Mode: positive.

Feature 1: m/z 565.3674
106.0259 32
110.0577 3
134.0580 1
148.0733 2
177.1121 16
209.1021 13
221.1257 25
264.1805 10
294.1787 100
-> Ion formula probably C26H50N6NaO6+. RT = 542 s.
Annotated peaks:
- 294.1787: C13H25N3NaO3+
- 264.1805: C12H26NO5+
- 221.1257: C10H18N2NaO2+
- 209.1021: C8H17O6+
- 106.0259: C4H5NNaO+

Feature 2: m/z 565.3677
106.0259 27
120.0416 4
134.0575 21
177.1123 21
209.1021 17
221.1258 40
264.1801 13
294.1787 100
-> Ion formula probably C26H50N6NaO6+. RT = 535 s.
Annotated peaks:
- 294.1787: C13H25N3NaO3+
- 221.1258: C10H18N2NaO2+
- 134.0575: C6H9NNaO+
- 120.0416: C5H7NNaO+
- 106.0259: C4H5NNaO+

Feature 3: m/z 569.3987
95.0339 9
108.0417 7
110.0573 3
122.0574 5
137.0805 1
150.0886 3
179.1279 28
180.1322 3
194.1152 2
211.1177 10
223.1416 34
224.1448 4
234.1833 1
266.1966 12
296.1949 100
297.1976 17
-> Ion formula probably C26H54N6NaO6+. RT = 550 s.
Annotated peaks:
- 296.1949: C13H27N3NaO3+
- 223.1416: C10H20N2NaO2+
- 211.1177: C8H19O6+
- 179.1279: C8H19O4+
- 122.0574: C5H9NNaO+
- 108.0417: C4H7NNaO+
- 95.0339: C2H7O4+

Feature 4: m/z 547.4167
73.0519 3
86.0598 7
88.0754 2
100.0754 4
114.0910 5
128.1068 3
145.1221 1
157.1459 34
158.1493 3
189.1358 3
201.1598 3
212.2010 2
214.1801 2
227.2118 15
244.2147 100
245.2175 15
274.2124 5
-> Ion formula probably C26H55N6O6+. RT = 549 s.
Annotated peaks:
- 274.2124: C13H28N3O3+
- 227.2118: C13H27N2O+
- 114.0910: C6H12NO+
- 86.0598: C4H8NO+
Chance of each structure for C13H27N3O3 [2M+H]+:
- Fragin, CCCCCCCC(=O)NCC(C(C)C)[N+]([O-])=NO 0.30
- not listed 0.70

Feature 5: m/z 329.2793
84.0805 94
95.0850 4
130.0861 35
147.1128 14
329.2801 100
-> [M+H]+ of C18H36N2O3; a weak lead is Lauroyl Lysine, CCCCCCCCCCCC(=O)NCCCCC(N)C(=O)O or something close to it. Class: Carboxylic acids and derivatives. RT = 531 s.
Annotated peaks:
- 329.2801: C18H37N2O3+ precursor
- 147.1128: C6H15N2O2+
- 130.0861: C6H12NO2+
- 95.0850: C7H11+
- 84.0805: C5H10N+
Chance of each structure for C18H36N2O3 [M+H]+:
- Lauroyl Lysine, CCCCCCCCCCCC(=O)NCCCCC(N)C(=O)O 0.64
- Lys-C12:0, CCCCCCCCCCCC(=O)NC(CCCCN)C(=O)O 0.10
- not listed 0.26

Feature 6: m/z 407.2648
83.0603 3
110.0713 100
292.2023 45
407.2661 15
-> Ion formula probably C21H35N4O4+. RT = 467 s.
Annotated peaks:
- 407.2661: C21H35N4O4+ precursor
- 292.2023: C16H26N3O2+
- 110.0713: C5H8N3+

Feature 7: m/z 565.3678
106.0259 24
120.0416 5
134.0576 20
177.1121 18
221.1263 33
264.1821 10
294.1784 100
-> Ion formula probably C26H50N6NaO6+. RT = 534 s.
Annotated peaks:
- 294.1784: C13H25N3NaO3+
- 264.1821: C13H22N5O+
- 221.1263: C10H18N2NaO2+
- 134.0576: C6H9NNaO+
- 120.0416: C5H7NNaO+
- 106.0259: C4H5NNaO+

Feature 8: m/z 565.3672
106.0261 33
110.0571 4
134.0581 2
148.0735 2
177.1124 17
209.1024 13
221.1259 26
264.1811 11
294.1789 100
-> Ion formula probably C26H50N6NaO6+. RT = 544 s.
Annotated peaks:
- 294.1789: C13H25N3NaO3+
- 221.1259: C10H18N2NaO2+
- 106.0261: C4H5NNaO+

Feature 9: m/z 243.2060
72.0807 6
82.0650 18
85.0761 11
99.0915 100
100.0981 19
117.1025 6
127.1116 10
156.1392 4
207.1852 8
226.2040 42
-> Ion formula probably C13H27N2O2+. RT = 525 s.
Annotated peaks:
- 207.1852: C13H23N2+ (2 H2O lost)
- 127.1116: C8H15O+
- 117.1025: C5H13N2O+
- 99.0915: C5H11N2+
- 85.0761: C4H9N2+
- 82.0650: C5H8N+
- 72.0807: C4H10N+

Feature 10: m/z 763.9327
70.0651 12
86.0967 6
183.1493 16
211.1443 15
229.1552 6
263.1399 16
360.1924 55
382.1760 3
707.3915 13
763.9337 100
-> Fragments with one fitting formula: 86.0967 C5H12N+, 70.0651 C4H8N+. Possible markers: 70.0651 (proline immonium). RT = 458 s

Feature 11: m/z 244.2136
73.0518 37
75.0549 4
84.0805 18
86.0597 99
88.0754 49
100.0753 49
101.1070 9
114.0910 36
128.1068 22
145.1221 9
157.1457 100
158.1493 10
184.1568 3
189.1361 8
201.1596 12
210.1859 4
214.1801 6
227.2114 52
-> Fragments with one fitting formula: 101.1070 C5H13N2+. RT = 549 s

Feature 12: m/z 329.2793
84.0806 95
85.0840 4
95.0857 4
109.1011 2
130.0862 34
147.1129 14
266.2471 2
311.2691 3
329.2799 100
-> [M+H]+ of C18H36N2O3; a weak lead is Lauroyl Lysine, CCCCCCCCCCCC(=O)NCCCCC(N)C(=O)O or something close to it. Class: Carboxylic acids and derivatives. RT = 532 s.
Annotated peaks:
- 329.2799: C18H37N2O3+ precursor
- 147.1129: C6H15N2O2+
- 130.0862: C6H12NO2+
- 95.0857: C7H11+
- 84.0806: C5H10N+
Chance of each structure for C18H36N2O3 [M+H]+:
- Lauroyl Lysine, CCCCCCCCCCCC(=O)NCCCCC(N)C(=O)O 0.64
- Lys-C12:0, CCCCCCCCCCCC(=O)NC(CCCCN)C(=O)O 0.10
- not listed 0.26

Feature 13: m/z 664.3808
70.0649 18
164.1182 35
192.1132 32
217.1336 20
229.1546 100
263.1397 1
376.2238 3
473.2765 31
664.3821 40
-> Likely formula C35H49N7O6 ([M+H]+, ion C35H50N7O6+). Class: Carboxylic acids and derivatives. RT = 496 s.
Annotated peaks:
- 664.3821: C35H50N7O6+ precursor
- 473.2765: C25H37N4O5+
- 229.1546: C11H21N2O3+
- 217.1336: C13H17N2O+
- 192.1132: C10H14N3O+
- 164.1182: C9H14N3+
- 70.0649: C4H8N+

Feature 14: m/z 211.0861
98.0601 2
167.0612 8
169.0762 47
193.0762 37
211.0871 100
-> Tentatively 1-acetyl beta carboline, CC(=O)c1nccc2c1[nH]c1ccccc12 (C13H10N2O, [M+H]+). RT = 459 s.
Annotated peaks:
- 211.0871: C13H11N2O+ precursor
- 193.0762: C13H9N2+ (H2O lost)
- 169.0762: C11H9N2+ (C2H2O lost)
- 167.0612: C11H7N2+ (C2H4O lost)
Chance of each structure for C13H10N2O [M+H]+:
- 1-acetyl beta carboline, CC(=O)c1nccc2c1[nH]c1ccccc12 0.57
- 1-(9H-pyrido[3,4-b]indol-3-yl)ethanone, CC(=O)c1cc2c(cn1)[nH]c1ccccc12 0.04
- not listed 0.39

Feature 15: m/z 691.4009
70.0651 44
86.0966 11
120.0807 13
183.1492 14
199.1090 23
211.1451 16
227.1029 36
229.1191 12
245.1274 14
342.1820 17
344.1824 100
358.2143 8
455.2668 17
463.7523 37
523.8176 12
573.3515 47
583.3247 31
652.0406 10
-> Fragments with one fitting formula: 120.0807 C8H10N+, 86.0966 C5H12N+, 70.0651 C4H8N+. Possible markers: 70.0651 (proline immonium). RT = 483 s

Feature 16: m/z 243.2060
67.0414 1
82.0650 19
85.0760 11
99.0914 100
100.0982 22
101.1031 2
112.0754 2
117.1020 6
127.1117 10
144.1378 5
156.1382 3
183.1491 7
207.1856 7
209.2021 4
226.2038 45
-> Ion formula probably C13H27N2O2+. RT = 527 s.
Annotated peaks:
- 207.1856: C13H23N2+ (2 H2O lost)
- 183.1491: C10H19N2O+ (C3H8O lost)
- 144.1378: C8H18NO+ (C5H9NO lost)
- 127.1117: C8H15O+
- 117.1020: C5H13N2O+
- 99.0914: C5H11N2+
- 85.0760: C4H9N2+
- 82.0650: C5H8N+

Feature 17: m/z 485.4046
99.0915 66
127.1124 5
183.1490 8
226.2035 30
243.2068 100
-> The ion at 243.2068 would be the monomer if this is a proton-bound dimer. Fragments with one fitting formula: 99.0915 C5H11N2+. Tentative formulas, best first: C26H53N4O4+ 0.17. RT = 529 s

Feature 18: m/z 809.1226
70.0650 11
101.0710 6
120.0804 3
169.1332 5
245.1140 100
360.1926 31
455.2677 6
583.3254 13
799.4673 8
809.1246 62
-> Fragments with one fitting formula: 169.1332 C9H17N2O+, 101.0710 C4H9N2O+, 70.0650 C4H8N+. RT = 458 s

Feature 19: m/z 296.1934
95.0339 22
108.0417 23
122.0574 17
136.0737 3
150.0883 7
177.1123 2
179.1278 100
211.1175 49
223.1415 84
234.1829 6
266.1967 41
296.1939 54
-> [M+Na]+ of C13H27N3O3, probably Fragin, CCCCCCCC(=O)NCC(C(C)C)[N+]([O-])=NO. Another ion of the same compound would help confirm this. RT = 548 s.
Annotated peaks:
- 296.1939: C13H27N3NaO3+ precursor
- 223.1415: C10H20N2NaO2+ (C3H7NO lost)
- 150.0883: C7H13NNaO+
- 122.0574: C5H9NNaO+
- 108.0417: C4H7NNaO+

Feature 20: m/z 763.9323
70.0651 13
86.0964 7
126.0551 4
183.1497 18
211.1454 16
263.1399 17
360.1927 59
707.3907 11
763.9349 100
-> Fragments with one fitting formula: 126.0551 C6H8NO2+, 86.0964 C5H12N+, 70.0651 C4H8N+. Possible markers: 70.0651 (proline immonium). RT = 459 s

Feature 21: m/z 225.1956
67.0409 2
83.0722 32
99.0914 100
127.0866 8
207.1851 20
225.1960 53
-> Likely formula C13H24N2O ([M+H]+, ion C13H25N2O+). RT = 539 s.
Annotated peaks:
- 225.1960: C13H25N2O+ precursor
- 207.1851: C13H23N2+ (H2O lost)
- 127.0866: C6H11N2O+ (C7H14 lost)
- 99.0914: C5H11N2+
Chance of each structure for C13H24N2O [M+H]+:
- N-(cyclopentylideneamino)octanamide, CCCCCCCC(=O)NN=C1CCCC1 0.10
- CCCC(CCC)C(=O)NN=C1CCCC1 (in silico) 0.03
- not listed 0.87

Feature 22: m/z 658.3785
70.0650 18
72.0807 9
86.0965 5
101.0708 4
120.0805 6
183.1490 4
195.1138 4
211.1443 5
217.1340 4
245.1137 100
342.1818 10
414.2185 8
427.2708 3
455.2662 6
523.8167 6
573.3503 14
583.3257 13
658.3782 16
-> Fragments with one fitting formula: 120.0805 C8H10N+, 72.0807 C4H10N+, 70.0650 C4H8N+. Possible markers: 70.0650 (proline immonium). RT = 466 s

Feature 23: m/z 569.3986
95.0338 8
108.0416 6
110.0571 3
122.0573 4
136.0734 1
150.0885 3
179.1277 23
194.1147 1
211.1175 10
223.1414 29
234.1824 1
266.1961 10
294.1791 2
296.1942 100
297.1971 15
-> Ion formula probably C26H54N6NaO6+. RT = 548 s.
Annotated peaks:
- 296.1942: C13H27N3NaO3+
- 266.1961: C12H28NO5+
- 223.1414: C10H20N2NaO2+
- 211.1175: C8H19O6+
- 179.1277: C8H19O4+
- 122.0573: C5H9NNaO+
- 108.0416: C4H7NNaO+
- 95.0338: C2H7O4+

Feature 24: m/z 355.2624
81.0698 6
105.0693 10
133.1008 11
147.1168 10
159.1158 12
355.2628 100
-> Ion formula probably C24H35O2+. RT = 541 s.
Annotated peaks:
- 355.2628: C24H35O2+ precursor
- 159.1158: C12H15+
- 147.1168: C11H15+
- 133.1008: C10H13+
- 105.0693: C8H9+
- 81.0698: C6H9+
Chance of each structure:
- C=CC=C1CCC2C3CC=C4CC(OC(C)=O)CCC4(C)C3CCC12C as [M+H]+ 0.13
- CC1(C2CCC3C4CC=C5CC(O)CCC5(C)C4CCC32C)CCC(=O)O1 as [M+H-H2O]+ 0.04
- C=C(CO)C1C(C)CC2C3CCC(=CC=O)C(C)(C=CC)C3=CCC21C as [M+H]+ 0.04
- not listed 0.79

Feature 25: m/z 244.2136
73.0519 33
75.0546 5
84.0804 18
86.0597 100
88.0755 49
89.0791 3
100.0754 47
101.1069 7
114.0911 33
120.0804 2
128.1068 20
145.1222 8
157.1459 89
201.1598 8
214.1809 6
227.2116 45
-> Fragments with one fitting formula: 101.1069 C5H13N2+. RT = 548 s

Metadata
Source: Burkholderia cenocepacia
Acquired on: impact II
Time: 24 h
Medium: LB
Extract: C18 solid-phase extraction
Dose: 30 uM
Strain: K56-2
Study: Burkholderia trimethoprim SCFM2vsLB
Tags: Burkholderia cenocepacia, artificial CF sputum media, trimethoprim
